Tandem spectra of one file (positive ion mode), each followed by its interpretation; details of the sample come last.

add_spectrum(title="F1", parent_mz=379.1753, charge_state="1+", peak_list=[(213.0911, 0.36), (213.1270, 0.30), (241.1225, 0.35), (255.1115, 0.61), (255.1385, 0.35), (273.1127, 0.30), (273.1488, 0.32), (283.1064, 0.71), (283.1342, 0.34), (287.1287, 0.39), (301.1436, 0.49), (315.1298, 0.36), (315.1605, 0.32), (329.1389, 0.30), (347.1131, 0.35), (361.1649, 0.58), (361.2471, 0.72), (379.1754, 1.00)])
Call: Likely formula C20H26O7 ([M+H]+, ion C20H27O7+). Eluted at 6.4 min.
Peak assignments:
- 213.0911: C14H13O2+
- 213.1270: C15H17O+
- 241.1225: C16H17O2+
- 255.1385: C17H19O2+
- 273.1127: C16H17O4+
- 273.1488: C17H21O3+
- 283.1342: C18H19O3+ loss of C2H8O4
- 287.1287: C17H19O4+ loss of C3H8O3
- 301.1436: C18H21O4+ loss of C2H6O3
- 315.1605: C19H23O4+ loss of CH2O2 + H2O
- 329.1389: C19H21O5+ loss of CH6O2
- 361.1649: C20H25O6+ loss of H2O
- 379.1754: C20H27O7+ (precursor)

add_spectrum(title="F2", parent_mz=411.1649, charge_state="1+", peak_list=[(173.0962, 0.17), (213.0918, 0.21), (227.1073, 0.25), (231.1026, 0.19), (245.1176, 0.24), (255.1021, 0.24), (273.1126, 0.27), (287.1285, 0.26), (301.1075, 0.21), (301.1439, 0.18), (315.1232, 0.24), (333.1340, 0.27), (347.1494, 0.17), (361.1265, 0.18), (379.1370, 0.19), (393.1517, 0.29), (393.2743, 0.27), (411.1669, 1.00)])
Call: Likely formula C20H26O9 ([M+H]+, ion C20H27O9+). Eluted at 6.4 min.
Peak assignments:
- 173.0962: C12H13O+
- 213.0918: C14H13O2+
- 227.1073: C15H15O2+
- 231.1026: C14H15O3+
- 245.1176: C15H17O3+
- 273.1126: C16H17O4+
- 287.1285: C17H19O4+
- 301.1075: C17H17O5+
- 301.1439: C18H21O4+
- 315.1232: C18H19O5+ loss of C2H8O4
- 333.1340: C18H21O6+ loss of C2H6O3
- 347.1494: C19H23O6+ loss of CH2O2 + H2O
- 411.1669: C20H27O9+ (precursor)

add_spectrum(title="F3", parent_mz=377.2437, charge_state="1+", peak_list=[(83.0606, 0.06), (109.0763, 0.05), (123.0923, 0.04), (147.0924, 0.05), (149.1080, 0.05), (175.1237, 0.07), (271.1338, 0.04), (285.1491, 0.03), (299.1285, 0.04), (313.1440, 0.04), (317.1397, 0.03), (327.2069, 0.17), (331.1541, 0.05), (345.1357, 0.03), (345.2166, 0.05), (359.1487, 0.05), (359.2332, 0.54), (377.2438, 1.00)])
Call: Likely formula C21H32N2O4 ([M+H]+, ion C21H33N2O4+). Eluted at 6.4 min.
Peak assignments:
- 83.0606: C4H7N2+
- 109.0763: C6H9N2+
- 123.0923: C7H11N2+
- 147.0924: C9H11N2+
- 149.1080: C9H13N2+
- 175.1237: C11H15N2+
- 285.1491: C18H21O3+ loss of C3H12N2O
- 327.2069: C20H27N2O2+ loss of CH6O2
- 345.2166: C20H29N2O3+ loss of CH4O
- 359.2332: C21H31N2O3+ loss of H2O
- 377.2438: C21H33N2O4+ (precursor)

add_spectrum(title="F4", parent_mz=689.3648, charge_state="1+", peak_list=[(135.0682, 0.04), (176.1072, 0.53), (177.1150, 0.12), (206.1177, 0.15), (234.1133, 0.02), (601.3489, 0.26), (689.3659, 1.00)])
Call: Ranked ion formulas (unconfirmed): C36H53N2O11+ (95% of fragment height). Eluted at 6.4 min.

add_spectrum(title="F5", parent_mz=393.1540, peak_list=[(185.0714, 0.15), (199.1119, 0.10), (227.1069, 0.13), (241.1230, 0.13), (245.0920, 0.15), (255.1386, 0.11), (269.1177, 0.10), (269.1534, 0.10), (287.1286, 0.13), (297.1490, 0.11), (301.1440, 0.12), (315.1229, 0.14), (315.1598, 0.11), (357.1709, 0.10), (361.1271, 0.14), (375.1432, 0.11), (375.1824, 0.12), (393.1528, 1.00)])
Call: Ion formula probably C20H25O8+. Eluted at 6.4 min.
Peak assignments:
- 199.1119: C14H15O+
- 227.1069: C15H15O2+
- 241.1230: C16H17O2+
- 255.1386: C17H19O2+
- 269.1177: C17H17O3+
- 269.1534: C18H21O2+
- 287.1286: C17H19O4+
- 297.1490: C19H21O3+ loss of CH4O5
- 301.1440: C18H21O4+ loss of C2H4O4
- 315.1229: C18H19O5+ loss of C2H6O3
- 315.1598: C19H23O4+ loss of CH2O4
- 375.1432: C20H23O7+ loss of H2O
- 393.1528: C20H25O8+ (precursor)

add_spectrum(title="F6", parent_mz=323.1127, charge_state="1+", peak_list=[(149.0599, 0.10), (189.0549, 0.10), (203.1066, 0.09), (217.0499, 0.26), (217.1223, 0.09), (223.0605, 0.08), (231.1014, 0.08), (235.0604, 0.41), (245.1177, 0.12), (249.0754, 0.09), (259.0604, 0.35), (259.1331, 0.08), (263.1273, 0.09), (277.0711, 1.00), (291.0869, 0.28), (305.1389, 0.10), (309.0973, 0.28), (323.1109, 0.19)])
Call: Likely formula C16H18O7 ([M+H]+, ion C16H19O7+). Eluted at 6.4 min.
Peak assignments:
- 149.0599: C9H9O2+
- 189.0549: C11H9O3+
- 203.1066: C13H15O2+
- 217.0499: C12H9O4+
- 217.1223: C14H17O2+
- 223.0605: C11H11O5+
- 231.1014: C14H15O3+ loss of C2H4O4
- 235.0604: C12H11O5+ loss of C4H8O2
- 245.1177: C15H17O3+ loss of CH2O4
- 249.0754: C13H13O5+ loss of C3H6O2
- 259.0604: C14H11O5+ loss of C2H8O2
- 277.0711: C14H13O6+ loss of C2H6O
- 291.0869: C15H15O6+ loss of CH4O
- 309.0973: C15H17O7+ loss of CH2
- 323.1109: C16H19O7+ (precursor)

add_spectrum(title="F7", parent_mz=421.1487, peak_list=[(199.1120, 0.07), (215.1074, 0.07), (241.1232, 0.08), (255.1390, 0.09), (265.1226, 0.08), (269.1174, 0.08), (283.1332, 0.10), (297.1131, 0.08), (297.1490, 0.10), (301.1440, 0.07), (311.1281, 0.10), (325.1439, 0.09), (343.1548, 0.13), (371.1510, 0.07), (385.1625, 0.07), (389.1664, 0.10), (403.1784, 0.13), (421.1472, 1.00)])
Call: Ion formula probably C19H26NaO9+. This ion alone may not settle the call. Eluted at 6.5 min.
Peak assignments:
- 199.1120: C14H15O+
- 215.1074: C14H15O2+
- 241.1232: C16H17O2+
- 255.1390: C17H19O2+
- 265.1226: C18H17O2+
- 269.1174: C17H17O3+
- 283.1332: C18H19O3+
- 297.1131: C18H17O4+
- 301.1440: C18H21O4+
- 421.1472: C19H26NaO9+ (precursor)

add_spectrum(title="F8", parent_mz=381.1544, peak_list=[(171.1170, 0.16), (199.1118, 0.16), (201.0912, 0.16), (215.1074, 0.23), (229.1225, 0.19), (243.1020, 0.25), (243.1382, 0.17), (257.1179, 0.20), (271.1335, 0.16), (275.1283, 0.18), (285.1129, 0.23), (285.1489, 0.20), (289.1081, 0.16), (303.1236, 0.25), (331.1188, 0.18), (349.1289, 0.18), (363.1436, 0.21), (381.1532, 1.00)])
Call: Probably not a sample metabolite as such: calcium adduct ion, CaC14H31NO6S+. Eluted at 6.5 min.

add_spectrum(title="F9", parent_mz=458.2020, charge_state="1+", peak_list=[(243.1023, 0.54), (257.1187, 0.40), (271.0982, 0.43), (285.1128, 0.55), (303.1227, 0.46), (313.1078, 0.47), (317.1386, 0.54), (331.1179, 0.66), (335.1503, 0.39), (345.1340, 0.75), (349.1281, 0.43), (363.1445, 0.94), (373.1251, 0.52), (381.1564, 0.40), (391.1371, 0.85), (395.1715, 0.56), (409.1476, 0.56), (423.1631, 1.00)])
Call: Likely formula C21H28O10 ([M+NH4]+, ion C21H32NO10+). Eluted at 6.5 min.
Peak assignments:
- 243.1023: C15H15O3+
- 313.1078: C18H17O5+
- 317.1386: C18H21O5+
- 331.1179: C18H19O6+
- 335.1503: C18H23O6+
- 345.1340: C19H21O6+
- 349.1281: C18H21O7+
- 363.1445: C19H23O7+ loss of C2H9NO3
- 381.1564: C19H25O8+ loss of C2H7NO2
- 395.1715: C20H27O8+ loss of CH5NO2

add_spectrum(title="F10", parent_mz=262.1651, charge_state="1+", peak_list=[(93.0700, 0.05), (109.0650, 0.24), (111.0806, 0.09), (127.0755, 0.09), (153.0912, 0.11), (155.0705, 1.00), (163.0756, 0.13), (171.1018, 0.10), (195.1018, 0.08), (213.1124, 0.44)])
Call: Likely formula C12H20O5 ([M+NH4]+, ion C12H24NO5+). Some main peaks are unassigned, so the spectrum may be mixed. Eluted at 6.5 min.

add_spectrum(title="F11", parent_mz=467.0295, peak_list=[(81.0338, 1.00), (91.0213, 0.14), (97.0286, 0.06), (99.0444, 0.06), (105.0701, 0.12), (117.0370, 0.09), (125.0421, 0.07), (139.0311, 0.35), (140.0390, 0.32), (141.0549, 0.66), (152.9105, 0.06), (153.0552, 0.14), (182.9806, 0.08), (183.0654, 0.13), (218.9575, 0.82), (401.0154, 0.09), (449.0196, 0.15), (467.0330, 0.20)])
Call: Neutral losses: H2O to 449.0196. Small ions: 153.0552 C8H9O3+, 141.0549 C7H9O3+, 105.0701 C8H9+, 99.0444 C5H7O2+, 97.0286 C5H5O2+, 81.0338 C5H5O+. Eluted at 6.6 min.

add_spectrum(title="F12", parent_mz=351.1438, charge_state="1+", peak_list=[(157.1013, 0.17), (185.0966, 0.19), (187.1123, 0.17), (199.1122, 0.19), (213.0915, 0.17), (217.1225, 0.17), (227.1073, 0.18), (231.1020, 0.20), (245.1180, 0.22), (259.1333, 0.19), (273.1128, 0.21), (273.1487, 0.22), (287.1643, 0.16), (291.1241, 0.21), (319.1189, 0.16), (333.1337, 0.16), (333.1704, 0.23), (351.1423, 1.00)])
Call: Likely formula C18H22O7 ([M+H]+, ion C18H23O7+). Eluted at 6.6 min.
Peak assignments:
- 157.1013: C12H13+
- 185.0966: C13H13O+
- 187.1123: C13H15O+
- 199.1122: C14H15O+
- 213.0915: C14H13O2+
- 217.1225: C14H17O2+
- 227.1073: C15H15O2+
- 231.1020: C14H15O3+
- 245.1180: C15H17O3+
- 259.1333: C16H19O3+ loss of C2H4O4
- 273.1128: C16H17O4+ loss of C2H6O3
- 273.1487: C17H21O3+ loss of CH2O4
- 291.1241: C16H19O5+ loss of C2H4O2
- 319.1189: C17H19O6+ loss of CH4O
- 333.1337: C18H21O6+ loss of H2O
- 351.1423: C18H23O7+ (precursor)

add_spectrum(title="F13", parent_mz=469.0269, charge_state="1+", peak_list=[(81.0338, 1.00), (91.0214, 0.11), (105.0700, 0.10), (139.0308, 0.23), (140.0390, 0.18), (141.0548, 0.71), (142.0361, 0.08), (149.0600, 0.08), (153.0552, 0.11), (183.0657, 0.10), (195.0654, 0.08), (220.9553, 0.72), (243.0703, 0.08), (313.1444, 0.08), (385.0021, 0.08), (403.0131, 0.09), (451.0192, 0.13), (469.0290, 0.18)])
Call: Small ions: 153.0552 C8H9O3+, 141.0548 C7H9O3+, 105.0700 C8H9+, 81.0338 C5H5O+. Eluted at 6.6 min.

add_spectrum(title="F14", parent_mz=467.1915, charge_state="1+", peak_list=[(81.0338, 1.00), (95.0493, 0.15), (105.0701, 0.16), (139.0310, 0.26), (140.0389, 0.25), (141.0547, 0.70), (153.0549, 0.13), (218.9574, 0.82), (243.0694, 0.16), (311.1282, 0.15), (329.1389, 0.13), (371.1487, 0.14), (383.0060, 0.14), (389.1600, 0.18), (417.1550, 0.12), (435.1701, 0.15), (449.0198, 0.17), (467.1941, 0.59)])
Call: Likely formula C23H30O10 ([M+H]+, ion C23H31O10+). Eluted at 6.6 min.
Peak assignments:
- 81.0338: C5H5O+
- 95.0493: C6H7O+
- 105.0701: C8H9+
- 141.0547: C7H9O3+
- 153.0549: C8H9O3+
- 329.1389: C19H21O5+
- 371.1487: C21H23O6+ loss of C2H8O4
- 389.1600: C21H25O7+ loss of C2H6O3
- 417.1550: C22H25O8+ loss of CH6O2
- 467.1941: C23H31O10+ (precursor)

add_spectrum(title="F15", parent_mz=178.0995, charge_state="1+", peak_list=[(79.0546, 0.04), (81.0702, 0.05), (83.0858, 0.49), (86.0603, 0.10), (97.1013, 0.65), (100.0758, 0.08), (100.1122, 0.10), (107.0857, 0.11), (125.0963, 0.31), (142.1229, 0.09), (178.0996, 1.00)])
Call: Tentatively 8-chlorooctanamide, NC(=O)CCCCCCCCl (C8H16ClNO, [M+H]+). Likely class: Fatty Acyls. Eluted at 6.6 min.
Structure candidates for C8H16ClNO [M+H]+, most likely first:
- 8-chlorooctanamide, NC(=O)CCCCCCCCl 64%
- none of these 36%
Peak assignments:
- 79.0546: C6H7+ loss of C2H10ClNO
- 81.0702: C6H9+ loss of C2H8ClNO
- 83.0858: C6H11+ loss of C2H6ClNO
- 86.0603: C4H8NO+ loss of C4H9Cl
- 97.1013: C7H13+ loss of CH4ClNO
- 100.0758: C5H10NO+ loss of C3H7Cl
- 100.1122: C6H14N+ loss of C2H3ClO
- 142.1229: C8H16NO+ loss of HCl
- 178.0996: C8H17ClNO+ (precursor)

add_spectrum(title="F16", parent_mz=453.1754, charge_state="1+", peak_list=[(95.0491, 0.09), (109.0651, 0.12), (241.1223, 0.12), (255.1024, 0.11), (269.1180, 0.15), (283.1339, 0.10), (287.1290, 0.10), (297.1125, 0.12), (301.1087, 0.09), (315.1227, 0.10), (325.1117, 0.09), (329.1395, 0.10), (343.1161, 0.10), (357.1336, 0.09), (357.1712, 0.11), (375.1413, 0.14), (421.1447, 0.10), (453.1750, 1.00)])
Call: Likely formula C22H28O10 ([M+H]+, ion C22H29O10+). Eluted at 6.7 min.
Peak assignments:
- 95.0491: C6H7O+
- 109.0651: C7H9O+
- 241.1223: C16H17O2+
- 255.1024: C16H15O3+
- 269.1180: C17H17O3+
- 283.1339: C18H19O3+
- 287.1290: C17H19O4+
- 315.1227: C18H19O5+
- 329.1395: C19H21O5+
- 357.1336: C20H21O6+ loss of C2H8O4
- 357.1712: C21H25O5+ loss of CH4O5
- 453.1750: C22H29O10+ (precursor)

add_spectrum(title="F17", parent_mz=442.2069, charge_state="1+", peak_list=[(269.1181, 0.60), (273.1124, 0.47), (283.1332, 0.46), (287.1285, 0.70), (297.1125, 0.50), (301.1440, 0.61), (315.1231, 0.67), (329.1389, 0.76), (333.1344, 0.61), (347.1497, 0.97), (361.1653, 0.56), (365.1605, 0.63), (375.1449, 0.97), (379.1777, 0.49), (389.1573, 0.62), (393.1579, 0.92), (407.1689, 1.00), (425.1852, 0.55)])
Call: Likely formula C21H28O9 ([M+NH4]+, ion C21H32NO9+). Eluted at 6.8 min.
Peak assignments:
- 283.1332: C18H19O3+
- 297.1125: C18H17O4+
- 301.1440: C18H21O4+
- 315.1231: C18H19O5+
- 329.1389: C19H21O5+
- 333.1344: C18H21O6+
- 347.1497: C19H23O6+ loss of C2H9NO3
- 361.1653: C20H25O6+ loss of CH7NO3
- 365.1605: C19H25O7+ loss of C2H7NO2
- 375.1449: C20H23O7+ loss of CH9NO2

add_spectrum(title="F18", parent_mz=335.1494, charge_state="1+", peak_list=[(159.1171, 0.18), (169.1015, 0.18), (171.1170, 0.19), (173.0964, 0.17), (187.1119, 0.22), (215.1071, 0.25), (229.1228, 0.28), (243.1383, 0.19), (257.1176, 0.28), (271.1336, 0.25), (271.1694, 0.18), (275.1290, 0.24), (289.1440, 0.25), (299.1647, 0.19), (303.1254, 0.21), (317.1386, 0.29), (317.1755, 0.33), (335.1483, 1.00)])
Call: Likely formula C18H22O6 ([M+H]+, ion C18H23O6+). Eluted at 6.8 min.
Peak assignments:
- 159.1171: C12H15+
- 169.1015: C13H13+
- 171.1170: C13H15+
- 173.0964: C12H13O+
- 187.1119: C13H15O+
- 215.1071: C14H15O2+
- 229.1228: C15H17O2+
- 243.1383: C16H19O2+ loss of C2H4O4
- 257.1176: C16H17O3+ loss of C2H6O3
- 271.1336: C17H19O3+ loss of CH2O2 + H2O
- 275.1290: C16H19O4+ loss of C2H4O2
- 289.1440: C17H21O4+ loss of CH2O2
- 317.1386: C18H21O5+ loss of H2O
- 335.1483: C18H23O6+ (precursor)

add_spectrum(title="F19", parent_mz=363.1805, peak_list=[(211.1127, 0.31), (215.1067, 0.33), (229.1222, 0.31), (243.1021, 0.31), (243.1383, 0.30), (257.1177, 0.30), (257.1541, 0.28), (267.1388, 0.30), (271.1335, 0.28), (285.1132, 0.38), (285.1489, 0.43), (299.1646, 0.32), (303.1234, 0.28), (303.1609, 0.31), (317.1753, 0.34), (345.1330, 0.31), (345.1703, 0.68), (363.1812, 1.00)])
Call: Composition C20H27O6+; not identified further. A better scan would help confirm this. Eluted at 6.8 min.
Peak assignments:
- 211.1127: C15H15O+
- 215.1067: C14H15O2+
- 229.1222: C15H17O2+
- 243.1021: C15H15O3+
- 243.1383: C16H19O2+
- 257.1177: C16H17O3+
- 257.1541: C17H21O2+
- 267.1388: C18H19O2+ loss of C2H8O4
- 271.1335: C17H19O3+ loss of C3H8O3
- 285.1132: C17H17O4+ loss of C3H10O2
- 285.1489: C18H21O3+ loss of C2H6O3
- 299.1646: C19H23O3+ loss of CH2O2 + H2O
- 303.1234: C17H19O5+ loss of C3H8O
- 317.1753: C19H25O4+ loss of CH2O2
- 345.1703: C20H25O5+ loss of H2O
- 363.1812: C20H27O6+ (precursor)

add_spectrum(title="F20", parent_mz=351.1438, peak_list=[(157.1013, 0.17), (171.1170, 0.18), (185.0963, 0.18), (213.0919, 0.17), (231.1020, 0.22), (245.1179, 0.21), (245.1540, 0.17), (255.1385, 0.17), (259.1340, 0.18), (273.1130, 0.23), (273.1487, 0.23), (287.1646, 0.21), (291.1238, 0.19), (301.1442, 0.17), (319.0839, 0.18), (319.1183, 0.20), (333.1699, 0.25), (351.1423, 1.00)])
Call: Likely formula C18H22O7 ([M+H]+, ion C18H23O7+). Eluted at 6.9 min.
Peak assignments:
- 157.1013: C12H13+
- 171.1170: C13H15+
- 185.0963: C13H13O+
- 213.0919: C14H13O2+
- 231.1020: C14H15O3+
- 245.1179: C15H17O3+
- 245.1540: C16H21O2+
- 255.1385: C17H19O2+ loss of CH4O5
- 259.1340: C16H19O3+ loss of C2H4O4
- 273.1130: C16H17O4+ loss of C2H6O3
- 273.1487: C17H21O3+ loss of CH2O4
- 291.1238: C16H19O5+ loss of C2H4O2
- 319.1183: C17H19O6+ loss of CH4O
- 351.1423: C18H23O7+ (precursor)

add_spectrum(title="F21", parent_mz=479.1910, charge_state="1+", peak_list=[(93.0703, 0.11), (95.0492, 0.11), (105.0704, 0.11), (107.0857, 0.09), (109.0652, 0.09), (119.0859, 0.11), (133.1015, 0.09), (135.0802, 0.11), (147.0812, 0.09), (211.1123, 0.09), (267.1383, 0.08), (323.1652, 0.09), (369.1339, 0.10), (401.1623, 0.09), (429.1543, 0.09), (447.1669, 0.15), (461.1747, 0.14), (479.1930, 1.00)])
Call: Ion formula probably C24H31O10+. Eluted at 6.9 min.
Peak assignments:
- 93.0703: C7H9+
- 95.0492: C6H7O+
- 105.0704: C8H9+
- 107.0857: C8H11+
- 109.0652: C7H9O+
- 119.0859: C9H11+
- 133.1015: C10H13+
- 135.0802: C9H11O+
- 147.0812: C10H11O+
- 211.1123: C15H15O+
- 267.1383: C18H19O2+
- 323.1652: C21H23O3+
- 369.1339: C21H21O6+
- 429.1543: C23H25O8+ loss of CH6O2
- 447.1669: C23H27O9+ loss of CH4O
- 479.1930: C24H31O10+ (precursor)

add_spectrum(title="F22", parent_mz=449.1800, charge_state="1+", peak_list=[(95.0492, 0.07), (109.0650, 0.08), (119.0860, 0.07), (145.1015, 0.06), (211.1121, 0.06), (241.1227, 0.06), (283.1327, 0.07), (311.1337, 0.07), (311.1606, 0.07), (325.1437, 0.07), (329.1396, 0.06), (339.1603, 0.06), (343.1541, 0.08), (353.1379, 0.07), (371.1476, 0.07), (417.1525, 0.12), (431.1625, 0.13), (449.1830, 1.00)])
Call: Ion formula probably C23H29O9+. A better scan would help confirm this. Eluted at 6.9 min.
Peak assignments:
- 95.0492: C6H7O+
- 109.0650: C7H9O+
- 119.0860: C9H11+
- 145.1015: C11H13+
- 211.1121: C15H15O+
- 241.1227: C16H17O2+
- 283.1327: C18H19O3+
- 311.1337: C12H23O9+
- 325.1437: C20H21O4+
- 329.1396: C19H21O5+
- 339.1603: C21H23O4+
- 343.1541: C20H23O5+
- 353.1379: C21H21O5+ loss of C2H8O4
- 449.1830: C23H29O9+ (precursor)

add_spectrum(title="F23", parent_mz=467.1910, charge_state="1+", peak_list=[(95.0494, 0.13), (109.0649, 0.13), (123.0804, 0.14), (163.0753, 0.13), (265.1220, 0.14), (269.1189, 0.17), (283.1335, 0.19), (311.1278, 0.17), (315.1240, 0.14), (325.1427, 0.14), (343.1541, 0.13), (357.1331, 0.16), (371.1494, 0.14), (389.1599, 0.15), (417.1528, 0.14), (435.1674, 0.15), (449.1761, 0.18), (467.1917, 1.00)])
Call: Ion formula probably C23H31O10+. Eluted at 7.1 min.
Peak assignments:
- 95.0494: C6H7O+
- 109.0649: C7H9O+
- 123.0804: C8H11O+
- 163.0753: C10H11O2+
- 283.1335: C18H19O3+
- 315.1240: C18H19O5+
- 325.1427: C20H21O4+
- 343.1541: C20H23O5+
- 357.1331: C20H21O6+
- 371.1494: C21H23O6+ loss of C2H8O4
- 389.1599: C21H25O7+ loss of C2H6O3
- 467.1917: C23H31O10+ (precursor)

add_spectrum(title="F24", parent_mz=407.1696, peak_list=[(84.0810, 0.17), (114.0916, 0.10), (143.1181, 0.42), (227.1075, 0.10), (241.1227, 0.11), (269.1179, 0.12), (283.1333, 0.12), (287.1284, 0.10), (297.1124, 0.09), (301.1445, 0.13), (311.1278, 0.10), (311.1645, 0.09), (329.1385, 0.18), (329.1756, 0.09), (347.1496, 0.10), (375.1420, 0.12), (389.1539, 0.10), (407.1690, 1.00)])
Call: Neutral losses: C2H4O2 to 347.1496. Small ions: 143.1181 C7H15N2O+, 114.0916 C6H12NO+, 84.0810 C5H10N+. Often a marker: 84.0810 (lysine or pipecolate immonium); isomers are possible. Eluted at 7.2 min.

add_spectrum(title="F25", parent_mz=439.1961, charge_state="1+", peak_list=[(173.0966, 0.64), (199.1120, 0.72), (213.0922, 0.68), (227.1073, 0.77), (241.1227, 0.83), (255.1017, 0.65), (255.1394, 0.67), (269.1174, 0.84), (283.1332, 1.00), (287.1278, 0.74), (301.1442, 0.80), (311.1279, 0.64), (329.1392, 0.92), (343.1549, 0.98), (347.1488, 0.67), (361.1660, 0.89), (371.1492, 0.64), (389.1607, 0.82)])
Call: Ion formula probably C22H31O9+. Eluted at 7.3 min.
Peak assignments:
- 173.0966: C12H13O+
- 199.1120: C14H15O+
- 213.0922: C14H13O2+
- 227.1073: C15H15O2+
- 241.1227: C16H17O2+
- 255.1394: C17H19O2+
- 287.1278: C17H19O4+
- 301.1442: C18H21O4+
- 311.1279: C19H19O4+
- 329.1392: C19H21O5+
- 343.1549: C20H23O5+ loss of C2H8O4
- 347.1488: C19H23O6+ loss of C3H8O3
- 361.1660: C20H25O6+ loss of C2H6O3
- 371.1492: C21H23O6+ loss of CH8O3
- 389.1607: C21H25O7+ loss of CH6O2

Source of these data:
Source given for the study: environmental samples
MS platform: Q Exactive
Sample: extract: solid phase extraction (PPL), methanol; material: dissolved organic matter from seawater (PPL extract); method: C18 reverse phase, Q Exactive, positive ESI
Dataset: Lab ETNP 2017 and 2018
